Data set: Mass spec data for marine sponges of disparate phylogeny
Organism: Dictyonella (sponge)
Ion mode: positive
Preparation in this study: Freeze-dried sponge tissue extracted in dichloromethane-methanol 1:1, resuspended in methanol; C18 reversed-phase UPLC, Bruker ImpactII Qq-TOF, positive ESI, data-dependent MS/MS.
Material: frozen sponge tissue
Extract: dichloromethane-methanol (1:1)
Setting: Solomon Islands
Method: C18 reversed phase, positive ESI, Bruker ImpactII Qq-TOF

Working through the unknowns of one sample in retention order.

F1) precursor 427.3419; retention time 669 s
81.0698; 162 "C6H9+"
95.0857; 357 "C7H11+"
107.0851; 52 "C8H11+"
109.1009; 109 "C8H13+"
114.1022; 82 "C5H12N3+"
119.0852; 50 "C9H11+"
121.1010; 46
123.1166; 76
134.0961; 86 "C9H12N+"
137.1322; 338
222.1469; 51
367.2251; 184
368.2275; 53
427.3427; 1000 "precursor"
Which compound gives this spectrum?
Ion C24H44N4NaO+, likely [M+Na]+ of C24H44N4O; structure open. Another ion of the same compound would help confirm this. Confidence 0.78.

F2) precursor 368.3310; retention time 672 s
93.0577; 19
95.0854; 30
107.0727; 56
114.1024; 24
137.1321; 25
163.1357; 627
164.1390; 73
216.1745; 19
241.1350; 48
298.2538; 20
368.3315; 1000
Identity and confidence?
Tentative formulas, best first: C26H42N+ (73% of fragment height). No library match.

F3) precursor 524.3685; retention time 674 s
70.0652; 158 "C4H8N+"
86.0965; 400 "C5H12N+"
95.0854; 55 "C7H11+"
104.1073; 54 "C5H14NO+"
137.1325; 92
184.0735; 165 "C5H15NO4P+"
200.1645; 158 "C11H22NO2+"
228.1594; 1000 "C12H22NO3+"
229.1630; 136
346.1939; 99
355.2594; 110 "C17H40O5P+ (C9H15NO2 lost)"
374.1885; 376
375.1917; 65
524.3702; 143 "precursor"
What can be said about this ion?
Best ion formula, uncertain: C26H55NO7P+. A better scan would help confirm this. Confidence 0.89.

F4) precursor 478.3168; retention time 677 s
81.0699; 291 "C6H9+"
95.0856; 585 "C7H11+"
98.0237; 150 "C4H4NO2+"
109.1011; 204 "C8H13+"
114.1022; 134
116.0339; 130 "C4H6NO3+"
121.1010; 104
137.1323; 1000
138.1357; 115
151.1480; 371 "C11H19+"
299.2372; 438 "C21H31O+ (C6H13NO5 lost)"
308.2215; 274 "C18H30NO3+ (C9H14O3 lost)"
446.2898; 733 "C26H40NO5+ (CH4O lost)"
447.2928; 199
What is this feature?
Ion C27H44NO6+, likely [M+H]+ of C27H43NO6; structure open. Confidence 0.81.

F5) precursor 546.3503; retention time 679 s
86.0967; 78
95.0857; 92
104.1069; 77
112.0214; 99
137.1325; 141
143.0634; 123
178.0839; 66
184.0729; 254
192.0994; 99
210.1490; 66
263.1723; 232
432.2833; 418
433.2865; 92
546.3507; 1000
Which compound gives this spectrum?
Fragments with one fitting formula: 104.1069 C5H14NO+, 95.0857 C7H11+, 86.0967 C5H12N+. Possible markers: 104.1069 (choline). No formula scored well. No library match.

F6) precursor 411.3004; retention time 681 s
81.0700; 66 "C6H9+"
95.0604; 23 "C5H7N2+"
95.0855; 178 "C7H11+"
107.0857; 28 "C8H11+"
109.1014; 37 "C8H13+"
121.1013; 26
123.1166; 24
133.0758; 98 "C8H9N2+"
137.1322; 93
161.0704; 61 "C9H9N2O+"
206.1039; 25
275.1752; 78 "C16H23N2O2+ (C10H16 lost)"
287.1742; 30 "C17H23N2O2+ (C9H16 lost)"
411.3002; 1000 "precursor"
Best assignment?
Best ion formula, uncertain: C26H39N2O2+. Confidence 0.51.

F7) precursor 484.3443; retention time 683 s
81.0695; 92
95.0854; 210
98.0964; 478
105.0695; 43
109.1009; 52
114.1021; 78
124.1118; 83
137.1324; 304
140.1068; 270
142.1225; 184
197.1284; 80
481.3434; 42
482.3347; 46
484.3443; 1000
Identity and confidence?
Fragments with one fitting formula: 124.1118 C8H14N+, 109.1009 C8H13+, 105.0695 C8H9+, 98.0964 C6H12N+, 95.0854 C7H11+, 81.0695 C6H9+. No formula scored well. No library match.

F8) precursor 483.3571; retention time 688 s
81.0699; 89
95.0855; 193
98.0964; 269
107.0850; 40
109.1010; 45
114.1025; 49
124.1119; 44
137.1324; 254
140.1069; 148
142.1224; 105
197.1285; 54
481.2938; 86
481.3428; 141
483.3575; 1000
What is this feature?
Fragments with one fitting formula: 124.1119 C8H14N+, 109.1010 C8H13+, 98.0964 C6H12N+, 95.0855 C7H11+, 81.0699 C6H9+. Tentative formulas, best first: C30H47N2O3+ (83% of fragment height). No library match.

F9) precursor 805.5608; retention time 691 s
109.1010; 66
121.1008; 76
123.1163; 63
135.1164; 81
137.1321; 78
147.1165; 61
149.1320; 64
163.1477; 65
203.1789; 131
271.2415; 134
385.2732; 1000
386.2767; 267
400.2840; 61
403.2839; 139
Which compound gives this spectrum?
Fragments with one fitting formula: 149.1320 C11H17+, 147.1165 C11H15+, 109.1010 C8H13+. No formula scored well. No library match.

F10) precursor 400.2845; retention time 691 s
81.0697; 186 "C6H9+"
95.0855; 426 "C7H11+"
105.0697; 169 "C8H9+"
107.0853; 204 "C8H11+"
109.1012; 274 "C8H13+"
119.0855; 160 "C9H11+"
121.1009; 226
123.1167; 208
133.1007; 162 "C10H13+"
135.1164; 161 "C10H15+"
137.1321; 343
163.1478; 164 "C12H19+"
385.2734; 1000
400.2837; 321 "precursor"
Best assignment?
Composition C25H38NO3+; not identified further. Class: Prenol lipids. Confidence 0.98.

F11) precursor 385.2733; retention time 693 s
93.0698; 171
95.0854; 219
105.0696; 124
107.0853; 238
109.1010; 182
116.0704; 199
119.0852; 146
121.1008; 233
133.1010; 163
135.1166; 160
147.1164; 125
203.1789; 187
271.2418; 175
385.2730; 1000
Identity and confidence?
Fragments with one fitting formula: 147.1164 C11H15+, 135.1166 C10H15+, 133.1010 C10H13+, 119.0852 C9H11+, 116.0704 C5H10NO2+, 109.1010 C8H13+, 107.0853 C8H11+, 105.0696 C8H9+, 95.0854 C7H11+, 93.0698 C7H9+. No formula scored well. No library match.

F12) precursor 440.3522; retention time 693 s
81.0699; 16 "C6H9+"
95.0854; 38 "C7H11+"
137.1320; 40
164.0701; 13 "C9H10NO2+"
165.0778; 44
179.0936; 32
191.0935; 13
192.1012; 43 "C11H14NO2+"
206.1169; 44 "C12H16NO2+"
234.1483; 260 "C14H20NO2+"
235.1521; 41
248.1637; 16 "C15H22NO2+ (C14H24 lost)"
260.1641; 22 "C16H22NO2+ (C13H24 lost)"
440.3516; 1000 "precursor"
What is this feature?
Best ion formula, uncertain: C29H46NO2+. Confidence 0.65.

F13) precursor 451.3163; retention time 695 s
95.0852; 317 "C7H11+"
109.1010; 206 "C8H13+"
137.1321; 98
151.1478; 728 "C11H19+"
170.1171; 1000 "C9H16NO2+"
179.1425; 103 "C12H19O+"
214.1592; 119 "C15H20N+"
215.1660; 121
222.1847; 388 "C14H24NO+"
250.1797; 505 "C15H24NO2+"
251.1830; 108
282.2057; 449 "C16H28NO3+ (C9H15NO2 lost)"
448.3567; 313
449.3598; 197
What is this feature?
Best ion formula, uncertain: C25H43N2O5+. Confidence 0.59.

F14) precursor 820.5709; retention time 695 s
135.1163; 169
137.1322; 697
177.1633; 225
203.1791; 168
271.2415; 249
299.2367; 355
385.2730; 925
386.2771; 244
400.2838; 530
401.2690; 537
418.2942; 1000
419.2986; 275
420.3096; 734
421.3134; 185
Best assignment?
No formula scored well. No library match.

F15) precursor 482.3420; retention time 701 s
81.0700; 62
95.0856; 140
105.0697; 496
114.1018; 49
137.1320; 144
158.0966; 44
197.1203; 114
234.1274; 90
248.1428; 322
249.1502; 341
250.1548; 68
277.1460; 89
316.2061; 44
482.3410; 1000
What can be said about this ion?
Fragments with one fitting formula: 158.0966 C11H12N+, 114.1018 C5H12N3+, 105.0697 C8H9+, 95.0856 C7H11+, 81.0700 C6H9+. No formula scored well. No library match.

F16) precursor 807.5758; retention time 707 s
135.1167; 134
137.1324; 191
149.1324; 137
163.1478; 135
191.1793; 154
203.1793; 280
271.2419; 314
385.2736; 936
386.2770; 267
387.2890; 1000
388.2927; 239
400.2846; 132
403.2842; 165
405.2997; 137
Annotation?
Fragments with one fitting formula: 163.1478 C12H19+, 149.1324 C11H17+, 135.1167 C10H15+. No formula scored well. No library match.

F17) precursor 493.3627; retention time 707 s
95.0853; 208 "C7H11+"
114.1027; 85
119.0852; 61 "C9H11+"
127.0751; 1000 "C7H11O2+"
128.0793; 71
137.1324; 265
254.2117; 97 "C15H28NO2+"
310.2015; 76 "C17H28NO4+ (C11H21NO lost)"
367.2952; 196 "C21H39N2O3+ (C7H10O2 lost)"
461.3379; 79 "C27H45N2O4+ (CH4O lost)"
480.2870; 122
490.3170; 113
491.3200; 92
493.3638; 258 "precursor"
Best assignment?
Composition C28H49N2O5+; not identified further. A better scan would help confirm this. Confidence 0.92.

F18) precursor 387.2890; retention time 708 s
95.0857; 244 "C7H11+"
105.0699; 138 "C8H9+"
107.0854; 240 "C8H11+"
109.1012; 188 "C8H13+"
119.0854; 183 "C9H11+"
121.1012; 236
133.1011; 197 "C10H13+"
135.1167; 140 "C10H15+"
145.1009; 147 "C11H13+"
147.1168; 174 "C11H15+"
203.1792; 262 "C15H23+ (C10H16O3 lost)"
271.2416; 164 "C20H31+ (C5H8O3 lost)"
385.2733; 361
387.2892; 1000 "precursor"
What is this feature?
Composition C25H39O3+; not identified further. Confidence 1.00.

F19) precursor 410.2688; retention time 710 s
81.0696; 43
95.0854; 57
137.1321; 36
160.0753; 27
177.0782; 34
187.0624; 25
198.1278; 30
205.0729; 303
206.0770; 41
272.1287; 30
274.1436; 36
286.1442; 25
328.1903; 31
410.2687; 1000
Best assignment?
Tentative formulas, best first: C26H36NO3+ (95% of fragment height). Top candidate: [M+H]+ of C26H35NO3. Assuming C26H36NO3+: main product ions: 328.1903 C20H26NO3+, 286.1442 C17H20NO3+, 274.1436 C16H20NO3+, 272.1287 C16H18NO3+, 198.1278 C14H16N+, 160.0753 C10H10NO+, 95.0854 C7H11+, 81.0696 C6H9+. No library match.

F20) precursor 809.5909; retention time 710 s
95.0854; 110 "C7H11+"
109.1011; 101 "C8H13+"
123.1165; 96
137.1322; 147
163.1480; 95 "C12H19+"
191.1792; 99 "C14H23+"
203.1789; 178 "C15H23+"
271.2423; 101 "C20H31+"
385.2737; 280 "C25H37O3+"
387.2890; 1000 "C25H39O3+"
388.2924; 317
405.2995; 140 "C25H41O4+"
410.2686; 479
411.2719; 97
Identity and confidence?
Best ion formula, uncertain: C50H81O8+. Confidence 0.79.

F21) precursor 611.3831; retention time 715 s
100.1121; 153 "C6H14N+"
109.1012; 77 "C8H13+"
126.0370; 226 "C6H8NS+"
165.1637; 140 "C12H21+"
169.0427; 82 "C7H9N2OS+"
193.1585; 97 "C13H21O+"
200.1102; 110 "C10H18NOS+"
335.2152; 319
336.2182; 72
367.2414; 135 "C20H35N2O2S+"
462.3155; 86 "C26H44N3O2S+ (C5H11NO4 lost)"
494.3413; 98
522.3364; 68 "C28H48N3O4S+ (C3H7NO2 lost)"
611.3839; 1000 "precursor"
What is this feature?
[M+H]+ of C31H54N4O6S; probably CCCC(CCC(C)C1OC(=O)C(C)NC(=O)C(C(C)CC)N(C)C(=O)C2(C)CSC(=N2)C(C)NC(=O)C1(C)C)OC or a near isomer. Class: Peptidomimetics. Confidence 0.75.
Ranked candidates for C31H54N4O6S [M+H]+: 0.75 CCCC(CCC(C)C1OC(=O)C(C)NC(=O)C(C(C)CC)N(C)C(=O)C2(C)CSC(=N2)C(C)NC(=O)C1(C)C)OC | 0.25 something else

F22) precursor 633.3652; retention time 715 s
95.0857; 42 "C7H11+"
114.1020; 47 "C5H12N3+"
137.1325; 85
140.0375; 27 "C3H10NO3S+"
335.2145; 28
410.2699; 35
435.1671; 31 "C18H28N4NaO5S+ (C13H26O lost)"
435.2287; 50
544.3187; 218
545.3220; 85
633.3664; 1000 "precursor"
What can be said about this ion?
Best ion formula, uncertain: C31H54N4NaO6S+. Confidence 0.64.
Ranked candidates for C31H54N4O6S [M+Na]+: 0.37 CCCC(CCC(C)C1OC(=O)C(C)NC(=O)C(C(C)CC)N(C)C(=O)C2(C)CSC(=N2)C(C)NC(=O)C1(C)C)OC | 0.63 something else

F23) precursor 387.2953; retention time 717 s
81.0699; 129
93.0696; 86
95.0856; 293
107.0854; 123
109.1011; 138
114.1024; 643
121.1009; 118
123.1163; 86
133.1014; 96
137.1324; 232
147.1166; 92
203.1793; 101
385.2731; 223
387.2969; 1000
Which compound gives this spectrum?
Fragments with one fitting formula: 147.1166 C11H15+, 133.1014 C10H13+, 109.1011 C8H13+, 107.0854 C8H11+, 95.0856 C7H11+, 93.0696 C7H9+, 81.0699 C6H9+. Tentative formulas, best first: C19H39N4O4+ (86% of fragment height). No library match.

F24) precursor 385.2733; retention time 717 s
81.0697; 226 "C6H9+"
95.0856; 389 "C7H11+"
105.0696; 141 "C8H9+"
107.0854; 230 "C8H11+"
109.1014; 169 "C8H13+"
114.1024; 1000
119.0855; 150 "C9H11+"
121.1009; 190
133.1010; 146 "C10H13+"
137.1322; 290
145.1003; 135 "C11H13+"
203.1801; 141 "C15H23+ (C10H14O3 lost)"
383.2583; 223
385.2732; 345 "precursor"
What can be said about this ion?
Composition C25H37O3+; not identified further. Confidence 1.00.

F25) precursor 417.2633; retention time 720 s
81.0696; 267 "C6H9+"
95.0855; 698 "C7H11+"
107.0853; 206 "C8H11+"
109.1012; 329 "C8H13+"
121.1009; 243
123.1165; 328
137.1321; 1000
147.0437; 247 "C9H7O2+"
175.0388; 234 "C10H7O3+"
299.2364; 327 "C21H31O+ (C4H6O4 lost)"
399.2532; 444 "C25H35O4+ (H2O lost)"
400.2846; 821
401.2777; 206
417.2636; 686 "precursor"
What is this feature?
Ion C25H37O5+, likely [M+H]+ of C25H36O5; structure open. Confidence 0.78.
Ranked candidates for C25H36O5 [M+H]+: 0.17 manoalide, CC(=CCCC1=CCC(C2=CC(=O)OC2O)OC1O)CCC1=C(C)CCCC1(C)C | 0.03 CC(=CCCC(C=O)=CCC(O)C1=CC(=O)OC1O)CCC1=C(C)CCCC1(C)C | 0.80 something else

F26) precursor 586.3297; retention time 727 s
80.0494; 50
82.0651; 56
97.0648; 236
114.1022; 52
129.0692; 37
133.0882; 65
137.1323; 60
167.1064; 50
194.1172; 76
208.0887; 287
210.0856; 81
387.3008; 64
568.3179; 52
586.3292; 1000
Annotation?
Losses from the precursor: H2O to 568.3179. Fragments with one fitting formula: 82.0651 C5H8N+, 80.0494 C5H6N+. No formula scored well. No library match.

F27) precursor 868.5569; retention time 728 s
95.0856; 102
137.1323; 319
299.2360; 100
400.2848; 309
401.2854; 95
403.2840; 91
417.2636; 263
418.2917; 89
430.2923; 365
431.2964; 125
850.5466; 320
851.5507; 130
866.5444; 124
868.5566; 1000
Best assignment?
Losses from the precursor: H2O to 850.5466. Fragments with one fitting formula: 95.0856 C7H11+. No formula scored well. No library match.

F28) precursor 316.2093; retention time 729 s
81.0699; 60 "C6H9+"
93.0697; 49 "C7H9+"
95.0854; 55 "C7H11+"
107.0854; 141 "C8H11+"
121.1010; 53
124.0214; 112 "C6H6NS+ (C14H24 lost)"
125.0290; 71
126.0368; 71 "C6H8NS+ (C14H22 lost)"
138.0371; 248 "C7H8NS+ (C13H22 lost)"
166.0684; 70 "C9H12NS+ (C11H18 lost)"
191.1791; 42 "C14H23+ (C6H7NS lost)"
192.0839; 40 "C11H14NS+ (C9H16 lost)"
232.1152; 220 "C14H18NS+ (C6H12 lost)"
316.2088; 1000 "precursor"
Identity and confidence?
Best ion formula, uncertain: C20H30NS+. Confidence 0.51.

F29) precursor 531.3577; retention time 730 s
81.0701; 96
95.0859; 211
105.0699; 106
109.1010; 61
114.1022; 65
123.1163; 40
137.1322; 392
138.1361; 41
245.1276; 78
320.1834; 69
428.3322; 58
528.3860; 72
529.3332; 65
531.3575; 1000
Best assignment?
Fragments with one fitting formula: 109.1010 C8H13+, 105.0699 C8H9+, 95.0859 C7H11+, 81.0701 C6H9+. No formula scored well. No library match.
